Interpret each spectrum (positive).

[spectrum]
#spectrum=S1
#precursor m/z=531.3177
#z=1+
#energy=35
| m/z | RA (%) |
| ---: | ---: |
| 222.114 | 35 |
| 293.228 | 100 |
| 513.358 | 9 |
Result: Tentatively Kukoamine A, O=C(CCc1ccc(O)c(O)c1)NCCCNCCCCNCCCNC(=O)CCc1ccc(O)c(O)c1 (C28H42N4O6, [M+H]+). A better scan would help confirm this. Elutes at 14.4 min.
Candidates for C28H42N4O6 [M+H]+, with the chance of each: 57% Kukoamine A, O=C(CCc1ccc(O)c(O)c1)NCCCNCCCCNCCCNC(=O)CCc1ccc(O)c(O)c1; 4% Kukoamine B, NCCCN(CCCCNCCCNC(=O)CCc1ccc(O)c(O)c1)C(=O)CCc1ccc(O)c(O)c1; 3% Kukoamine C, NCCCN(CCCCN(CCCN)C(=O)CCc1ccc(O)c(O)c1)C(=O)CCc1ccc(O)c(O)c1; 36% something else
Assigned peaks: 222.114 = C12H16NO3+; 293.228 = C22H29+

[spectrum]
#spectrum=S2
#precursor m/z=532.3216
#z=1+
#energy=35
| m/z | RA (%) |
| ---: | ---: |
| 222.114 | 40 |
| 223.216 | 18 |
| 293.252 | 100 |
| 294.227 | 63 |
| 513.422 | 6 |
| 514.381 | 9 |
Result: Tentatively Kukoamine A, O=C(CCc1ccc(O)c(O)c1)NCCCNCCCCNCCCNC(=O)CCc1ccc(O)c(O)c1 (C28H42N4O6, [M+H]+). What was isolated is the M+1 isotope of that ion. Elutes at 14.5 min.

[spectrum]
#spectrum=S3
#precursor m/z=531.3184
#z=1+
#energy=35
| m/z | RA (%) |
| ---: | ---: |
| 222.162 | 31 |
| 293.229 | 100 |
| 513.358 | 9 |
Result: Tentatively Kukoamine A, O=C(CCc1ccc(O)c(O)c1)NCCCNCCCCNCCCNC(=O)CCc1ccc(O)c(O)c1 (C28H42N4O6, [M+H]+). A better scan would help confirm this. Elutes at 14.5 min.
Candidates for C28H42N4O6 [M+H]+, with the chance of each: 57% Kukoamine A, O=C(CCc1ccc(O)c(O)c1)NCCCNCCCCNCCCNC(=O)CCc1ccc(O)c(O)c1; 4% Kukoamine B, NCCCN(CCCCNCCCNC(=O)CCc1ccc(O)c(O)c1)C(=O)CCc1ccc(O)c(O)c1; 3% Kukoamine C, NCCCN(CCCCN(CCCN)C(=O)CCc1ccc(O)c(O)c1)C(=O)CCc1ccc(O)c(O)c1; 36% something else
Assigned peaks: 293.229 = C22H29+

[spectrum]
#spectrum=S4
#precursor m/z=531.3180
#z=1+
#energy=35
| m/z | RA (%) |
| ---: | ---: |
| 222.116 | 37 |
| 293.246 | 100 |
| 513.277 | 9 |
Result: Tentatively Kukoamine A, O=C(CCc1ccc(O)c(O)c1)NCCCNCCCCNCCCNC(=O)CCc1ccc(O)c(O)c1 (C28H42N4O6, [M+H]+). A better scan would help confirm this. Elutes at 14.5 min.
Candidates for C28H42N4O6 [M+H]+, with the chance of each: 58% Kukoamine A, O=C(CCc1ccc(O)c(O)c1)NCCCNCCCCNCCCNC(=O)CCc1ccc(O)c(O)c1; 3% Kukoamine B, NCCCN(CCCCNCCCNC(=O)CCc1ccc(O)c(O)c1)C(=O)CCc1ccc(O)c(O)c1; 3% Kukoamine C, NCCCN(CCCCN(CCCN)C(=O)CCc1ccc(O)c(O)c1)C(=O)CCc1ccc(O)c(O)c1; 36% something else

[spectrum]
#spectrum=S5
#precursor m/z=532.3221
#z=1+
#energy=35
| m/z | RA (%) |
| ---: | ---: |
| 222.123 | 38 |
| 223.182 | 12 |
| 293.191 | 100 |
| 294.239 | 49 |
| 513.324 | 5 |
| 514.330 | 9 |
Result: Tentatively Kukoamine A, O=C(CCc1ccc(O)c(O)c1)NCCCNCCCCNCCCNC(=O)CCc1ccc(O)c(O)c1 (C28H42N4O6, [M+H]+). What was isolated is the M+1 isotope of that ion. Elutes at 14.5 min.

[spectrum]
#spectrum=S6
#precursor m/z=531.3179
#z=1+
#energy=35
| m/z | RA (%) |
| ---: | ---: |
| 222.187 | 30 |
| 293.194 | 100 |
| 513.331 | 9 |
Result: Tentatively Kukoamine A, O=C(CCc1ccc(O)c(O)c1)NCCCNCCCCNCCCNC(=O)CCc1ccc(O)c(O)c1 (C28H42N4O6, [M+H]+). A better scan would help confirm this. Elutes at 14.5 min.
Candidates for C28H42N4O6 [M+H]+, with the chance of each: 58% Kukoamine A, O=C(CCc1ccc(O)c(O)c1)NCCCNCCCCNCCCNC(=O)CCc1ccc(O)c(O)c1; 3% Kukoamine B, NCCCN(CCCCNCCCNC(=O)CCc1ccc(O)c(O)c1)C(=O)CCc1ccc(O)c(O)c1; 3% Kukoamine C, NCCCN(CCCCN(CCCN)C(=O)CCc1ccc(O)c(O)c1)C(=O)CCc1ccc(O)c(O)c1; 36% something else
Assigned peaks: 222.187 = C14H24NO+

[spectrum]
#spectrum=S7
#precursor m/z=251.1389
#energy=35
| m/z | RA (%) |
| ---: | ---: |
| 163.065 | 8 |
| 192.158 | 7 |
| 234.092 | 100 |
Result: Tentative composition C13H19N2O3+. A better scan would help confirm this. Some main peaks are unassigned, so the spectrum may be mixed. Elutes at 14.7 min.

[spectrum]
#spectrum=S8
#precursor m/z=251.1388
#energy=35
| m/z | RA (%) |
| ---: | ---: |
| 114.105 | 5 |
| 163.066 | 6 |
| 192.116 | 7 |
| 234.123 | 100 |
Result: Tentative composition C13H19N2O3+. A better scan would help confirm this. Some main peaks are unassigned, so the spectrum may be mixed. Elutes at 14.8 min.

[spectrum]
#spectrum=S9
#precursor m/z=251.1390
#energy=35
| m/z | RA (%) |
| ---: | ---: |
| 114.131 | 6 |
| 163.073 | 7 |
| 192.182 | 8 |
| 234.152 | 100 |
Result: Tentative composition C13H19N2O3+. A better scan would help confirm this. Some main peaks are unassigned, so the spectrum may be mixed. Elutes at 14.8 min.

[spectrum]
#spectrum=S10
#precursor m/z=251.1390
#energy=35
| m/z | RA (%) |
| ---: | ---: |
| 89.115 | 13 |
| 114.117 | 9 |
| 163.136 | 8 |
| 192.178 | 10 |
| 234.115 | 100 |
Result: Tentative composition C13H19N2O3+. A better scan would help confirm this. Elutes at 14.9 min.

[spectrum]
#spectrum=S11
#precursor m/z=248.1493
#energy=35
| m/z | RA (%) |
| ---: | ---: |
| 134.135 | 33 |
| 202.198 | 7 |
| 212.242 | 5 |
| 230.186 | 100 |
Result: Tentative composition C11H22NO5+. A better scan would help confirm this. Some main peaks are unassigned, so the spectrum may be mixed. Elutes at 14.9 min.

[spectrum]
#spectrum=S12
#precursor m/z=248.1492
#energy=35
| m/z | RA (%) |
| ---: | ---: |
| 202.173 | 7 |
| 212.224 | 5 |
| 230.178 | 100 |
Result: Tentative composition C11H22NO5+. A better scan would help confirm this. Some main peaks are unassigned, so the spectrum may be mixed. Elutes at 15.0 min.

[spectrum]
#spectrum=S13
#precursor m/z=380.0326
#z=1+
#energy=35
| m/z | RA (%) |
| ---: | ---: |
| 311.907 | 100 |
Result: Reads as inorganic or metal-containing ion. A better scan would help confirm this. Elutes at 16.0 min.

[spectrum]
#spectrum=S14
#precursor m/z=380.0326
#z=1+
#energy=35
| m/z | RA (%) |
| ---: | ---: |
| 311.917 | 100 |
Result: Reads as inorganic or metal-containing ion. A better scan would help confirm this. Elutes at 16.0 min.

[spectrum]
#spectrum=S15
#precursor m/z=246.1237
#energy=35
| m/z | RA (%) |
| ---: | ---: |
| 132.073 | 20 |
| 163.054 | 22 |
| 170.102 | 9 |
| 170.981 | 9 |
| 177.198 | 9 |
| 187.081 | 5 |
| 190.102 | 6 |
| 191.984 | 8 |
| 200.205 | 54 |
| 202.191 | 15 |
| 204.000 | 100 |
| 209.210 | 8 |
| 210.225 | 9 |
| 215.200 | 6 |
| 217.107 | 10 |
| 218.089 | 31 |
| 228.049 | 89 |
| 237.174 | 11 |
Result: Tentative composition C13H16N3O2+. A better scan would help confirm this. Some main peaks are unassigned, so the spectrum may be mixed. Elutes at 16.3 min.

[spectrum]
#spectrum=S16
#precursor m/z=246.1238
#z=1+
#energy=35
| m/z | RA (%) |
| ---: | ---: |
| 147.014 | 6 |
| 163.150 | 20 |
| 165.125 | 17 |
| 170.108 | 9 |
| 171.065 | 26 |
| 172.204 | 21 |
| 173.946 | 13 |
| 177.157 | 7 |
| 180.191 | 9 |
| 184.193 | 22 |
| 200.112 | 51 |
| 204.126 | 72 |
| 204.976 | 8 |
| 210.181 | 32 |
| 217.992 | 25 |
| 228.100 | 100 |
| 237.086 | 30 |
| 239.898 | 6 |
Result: Tentative composition C13H16N3O2+. A better scan would help confirm this. Some main peaks are unassigned, so the spectrum may be mixed. Elutes at 16.3 min.

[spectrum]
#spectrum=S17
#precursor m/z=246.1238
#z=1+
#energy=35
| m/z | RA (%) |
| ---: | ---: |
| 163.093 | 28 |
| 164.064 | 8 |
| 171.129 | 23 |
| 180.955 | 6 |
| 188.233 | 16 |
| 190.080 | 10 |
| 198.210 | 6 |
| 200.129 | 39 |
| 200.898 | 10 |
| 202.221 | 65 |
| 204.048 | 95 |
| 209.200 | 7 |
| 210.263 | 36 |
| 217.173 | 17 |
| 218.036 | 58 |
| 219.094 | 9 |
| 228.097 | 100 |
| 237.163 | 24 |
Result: Tentative composition C13H16N3O2+. A better scan would help confirm this. Some main peaks are unassigned, so the spectrum may be mixed. Elutes at 16.4 min.

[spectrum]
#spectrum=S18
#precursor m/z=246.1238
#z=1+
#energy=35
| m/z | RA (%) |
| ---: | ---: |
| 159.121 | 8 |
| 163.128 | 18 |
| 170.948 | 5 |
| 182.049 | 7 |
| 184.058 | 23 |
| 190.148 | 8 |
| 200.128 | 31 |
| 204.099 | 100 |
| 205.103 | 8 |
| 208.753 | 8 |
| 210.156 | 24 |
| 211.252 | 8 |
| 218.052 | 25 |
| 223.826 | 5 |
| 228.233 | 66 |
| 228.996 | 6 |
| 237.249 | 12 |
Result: Tentative composition C13H16N3O2+. A better scan would help confirm this. Some main peaks are unassigned, so the spectrum may be mixed. Elutes at 16.4 min.

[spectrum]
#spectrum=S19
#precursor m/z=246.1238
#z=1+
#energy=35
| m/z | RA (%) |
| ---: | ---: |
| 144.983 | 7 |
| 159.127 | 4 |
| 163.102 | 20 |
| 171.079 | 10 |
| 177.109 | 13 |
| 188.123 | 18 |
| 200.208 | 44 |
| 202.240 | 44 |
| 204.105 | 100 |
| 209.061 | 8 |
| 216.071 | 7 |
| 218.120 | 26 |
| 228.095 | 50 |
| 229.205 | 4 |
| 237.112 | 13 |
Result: Tentative composition C13H16N3O2+. A better scan would help confirm this. Some main peaks are unassigned, so the spectrum may be mixed. Elutes at 16.4 min.

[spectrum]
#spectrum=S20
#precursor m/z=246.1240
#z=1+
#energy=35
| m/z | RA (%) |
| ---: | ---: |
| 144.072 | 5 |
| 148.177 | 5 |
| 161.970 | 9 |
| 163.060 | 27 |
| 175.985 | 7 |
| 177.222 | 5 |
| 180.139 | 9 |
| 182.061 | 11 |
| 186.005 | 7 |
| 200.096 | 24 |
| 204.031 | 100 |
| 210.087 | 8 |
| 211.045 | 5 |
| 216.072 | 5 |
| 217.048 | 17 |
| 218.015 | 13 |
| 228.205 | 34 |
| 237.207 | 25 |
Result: Tentative composition C13H16N3O2+. A better scan would help confirm this. Some main peaks are unassigned, so the spectrum may be mixed. Elutes at 16.5 min.

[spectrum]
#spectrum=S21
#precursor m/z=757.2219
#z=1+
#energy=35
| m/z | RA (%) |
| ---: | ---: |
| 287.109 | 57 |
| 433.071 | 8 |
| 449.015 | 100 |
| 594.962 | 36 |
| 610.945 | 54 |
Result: Tentative composition C33H41O20+. A better scan would help confirm this. Elutes at 17.2 min.
Assigned peaks: 287.109 = C20H15O2+; 433.071 = C9H21O19+; 449.015 = C15H13O16+

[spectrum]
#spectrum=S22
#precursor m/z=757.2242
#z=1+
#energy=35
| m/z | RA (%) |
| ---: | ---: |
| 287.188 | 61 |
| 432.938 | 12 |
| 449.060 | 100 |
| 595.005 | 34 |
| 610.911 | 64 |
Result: The ion is C33H41O20+. A better scan would help confirm this. Some main peaks are unassigned, so the spectrum may be mixed. Elutes at 17.3 min.

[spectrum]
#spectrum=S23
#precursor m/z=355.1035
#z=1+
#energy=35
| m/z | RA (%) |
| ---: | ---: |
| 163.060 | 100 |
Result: [M+H]+ of C16H18O9; probably Chlorogenic Acid, O=C(C=Cc1ccc(O)c(O)c1)OC1CC(O)(C(=O)O)CC(O)C1O or a near isomer. A better scan would help confirm this. Elutes at 17.7 min.
Candidates for C16H18O9 [M+H]+, with the chance of each: 43% Chlorogenic Acid, O=C(C=Cc1ccc(O)c(O)c1)OC1CC(O)(C(=O)O)CC(O)C1O; 10% Cryptochlorogenic acid, O=C(C=Cc1ccc(O)c(O)c1)OC1C(O)CC(O)(C(=O)O)CC1O; 8% 1-Caffeoylquinic acid, O=C(C=Cc1ccc(O)c(O)c1)OC1(C(=O)O)CC(O)C(O)C(O)C1; 3% O=C(C=Cc1ccc(O)c(O)c1)OC1CC(O)C(C(=O)O)C(O)C1O; 3% O=C(C=Cc1ccc(O)c(O)c1)OC(=O)C1(O)CC(O)C(O)C(O)C1; 33% something else
Assigned peaks: 163.060 = C6H11O5+

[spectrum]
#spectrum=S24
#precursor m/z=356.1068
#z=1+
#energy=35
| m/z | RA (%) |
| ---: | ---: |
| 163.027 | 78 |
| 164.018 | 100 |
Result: The ion is C16H19O9+. What was isolated is the M+1 isotope of that ion. Elutes at 17.7 min.

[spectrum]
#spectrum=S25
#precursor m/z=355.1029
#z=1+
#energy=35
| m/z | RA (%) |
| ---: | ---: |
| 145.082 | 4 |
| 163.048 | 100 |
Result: The ion is C16H19O9+. A better scan would help confirm this. Some main peaks are unassigned, so the spectrum may be mixed. Elutes at 17.8 min.

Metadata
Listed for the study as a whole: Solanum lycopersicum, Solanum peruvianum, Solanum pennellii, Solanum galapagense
Acquired on: LTQ-FT (Thermo Fisher Scientific)
Sample metadata: organism: Solanum galapagense; tissue: fruit; cultivar: LA1408
Study: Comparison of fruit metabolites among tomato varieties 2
